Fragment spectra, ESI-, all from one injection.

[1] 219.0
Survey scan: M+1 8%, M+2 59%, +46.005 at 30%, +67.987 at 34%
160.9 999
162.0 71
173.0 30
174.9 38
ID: Tentative composition C8H5Cl2O3-. This spectrum alone may not be enough to confirm it. Eluted at 11.3 min. Energy setting: 35.

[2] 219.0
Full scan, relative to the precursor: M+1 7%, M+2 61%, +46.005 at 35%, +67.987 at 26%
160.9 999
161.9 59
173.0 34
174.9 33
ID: Tentative composition C8H5Cl2O3-. This spectrum alone may not be enough to confirm it. Eluted at 11.1 min. Energy setting: 35.

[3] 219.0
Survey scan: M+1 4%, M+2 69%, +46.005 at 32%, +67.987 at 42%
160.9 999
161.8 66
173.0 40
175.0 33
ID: Tentative composition C8H5Cl2O3-. This spectrum alone may not be enough to confirm it. Eluted at 12.7 min. Energy setting: 35.

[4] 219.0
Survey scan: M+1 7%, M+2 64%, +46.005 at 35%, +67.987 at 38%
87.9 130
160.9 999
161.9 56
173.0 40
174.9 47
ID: Tentative composition C8H5Cl2O3-. This spectrum alone may not be enough to confirm it. Eluted at 12.3 min. Energy setting: 35.

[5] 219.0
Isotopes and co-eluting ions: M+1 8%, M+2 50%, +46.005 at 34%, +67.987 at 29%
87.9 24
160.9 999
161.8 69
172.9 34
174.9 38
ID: Tentative composition C8H5Cl2O3-. This spectrum alone may not be enough to confirm it. Eluted at 11.0 min. Energy setting: 35.

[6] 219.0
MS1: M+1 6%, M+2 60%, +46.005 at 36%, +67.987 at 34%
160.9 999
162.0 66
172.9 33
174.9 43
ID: Tentative composition C8H5Cl2O3-. This spectrum alone may not be enough to confirm it. Eluted at 11.1 min. Energy setting: 35.

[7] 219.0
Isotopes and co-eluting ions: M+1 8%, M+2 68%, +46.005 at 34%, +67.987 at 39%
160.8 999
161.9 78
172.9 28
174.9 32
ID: Tentative composition C8H5Cl2O3-. This spectrum alone may not be enough to confirm it. Eluted at 11.6 min. Energy setting: 35.

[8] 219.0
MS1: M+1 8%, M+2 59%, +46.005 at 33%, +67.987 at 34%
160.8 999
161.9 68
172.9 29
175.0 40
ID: Tentative composition C8H5Cl2O3-. This spectrum alone may not be enough to confirm it. Eluted at 11.1 min. Energy setting: 35.

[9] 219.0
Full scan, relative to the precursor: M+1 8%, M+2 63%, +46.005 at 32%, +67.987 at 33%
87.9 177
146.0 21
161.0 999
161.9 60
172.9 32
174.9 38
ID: Tentative composition C8H5Cl2O3-. This spectrum alone may not be enough to confirm it. Eluted at 12.1 min. Energy setting: 35.

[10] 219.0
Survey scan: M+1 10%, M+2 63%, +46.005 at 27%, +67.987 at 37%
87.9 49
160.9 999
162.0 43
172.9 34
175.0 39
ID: Tentative composition C8H5Cl2O3-. This spectrum alone may not be enough to confirm it. Eluted at 12.3 min. Energy setting: 35.

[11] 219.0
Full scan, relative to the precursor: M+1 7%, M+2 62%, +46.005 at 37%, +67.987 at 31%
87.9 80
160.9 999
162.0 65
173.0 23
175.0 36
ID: Tentative composition C8H5Cl2O3-. This spectrum alone may not be enough to confirm it. Eluted at 12.1 min. Energy setting: 35.

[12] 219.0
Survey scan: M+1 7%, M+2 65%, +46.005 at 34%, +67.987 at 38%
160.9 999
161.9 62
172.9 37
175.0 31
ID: Tentative composition C8H5Cl2O3-. This spectrum alone may not be enough to confirm it. Eluted at 12.8 min. Energy setting: 35.

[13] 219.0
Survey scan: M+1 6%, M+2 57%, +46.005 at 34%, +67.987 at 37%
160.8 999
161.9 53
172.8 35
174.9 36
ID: Tentative composition C8H5Cl2O3-. This spectrum alone may not be enough to confirm it. Eluted at 12.4 min. Energy setting: 35.

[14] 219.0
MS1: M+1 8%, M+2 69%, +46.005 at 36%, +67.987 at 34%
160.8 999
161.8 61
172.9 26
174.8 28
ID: Tentative composition C8H5Cl2O3-. This spectrum alone may not be enough to confirm it. Eluted at 12.0 min. Energy setting: 35.

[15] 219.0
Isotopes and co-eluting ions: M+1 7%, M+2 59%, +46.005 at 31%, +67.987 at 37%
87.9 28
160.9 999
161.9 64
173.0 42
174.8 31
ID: Tentative composition C8H5Cl2O3-. This spectrum alone may not be enough to confirm it. Eluted at 12.4 min. Energy setting: 35.

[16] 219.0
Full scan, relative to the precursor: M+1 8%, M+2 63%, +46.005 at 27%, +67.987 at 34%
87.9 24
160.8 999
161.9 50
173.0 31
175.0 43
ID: Tentative composition C8H5Cl2O3-. This spectrum alone may not be enough to confirm it. Eluted at 12.0 min. Energy setting: 35.

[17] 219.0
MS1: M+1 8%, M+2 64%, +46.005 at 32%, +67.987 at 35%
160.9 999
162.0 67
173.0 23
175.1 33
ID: Tentative composition C8H5Cl2O3-. This spectrum alone may not be enough to confirm it. Eluted at 11.9 min. Energy setting: 35.

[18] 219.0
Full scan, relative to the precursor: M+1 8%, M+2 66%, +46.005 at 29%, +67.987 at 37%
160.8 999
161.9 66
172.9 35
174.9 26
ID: Tentative composition C8H5Cl2O3-. This spectrum alone may not be enough to confirm it. Eluted at 12.6 min. Energy setting: 35.

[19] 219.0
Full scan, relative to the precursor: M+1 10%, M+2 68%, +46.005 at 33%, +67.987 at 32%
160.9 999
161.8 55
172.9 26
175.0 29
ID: Tentative composition C8H5Cl2O3-. This spectrum alone may not be enough to confirm it. Eluted at 11.2 min. Energy setting: 35.

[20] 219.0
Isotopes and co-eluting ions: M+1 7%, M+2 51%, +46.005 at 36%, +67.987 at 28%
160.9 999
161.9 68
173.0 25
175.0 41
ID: Tentative composition C8H5Cl2O3-. This spectrum alone may not be enough to confirm it. Eluted at 11.0 min. Energy setting: 35.

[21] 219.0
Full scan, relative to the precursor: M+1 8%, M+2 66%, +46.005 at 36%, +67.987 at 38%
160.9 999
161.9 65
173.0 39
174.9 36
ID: Tentative composition C8H5Cl2O3-. This spectrum alone may not be enough to confirm it. Eluted at 12.5 min. Energy setting: 35.

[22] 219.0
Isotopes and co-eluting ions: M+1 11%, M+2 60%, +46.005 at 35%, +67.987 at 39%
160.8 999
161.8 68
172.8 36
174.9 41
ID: Tentative composition C8H5Cl2O3-. This spectrum alone may not be enough to confirm it. Eluted at 11.6 min. Energy setting: 35.
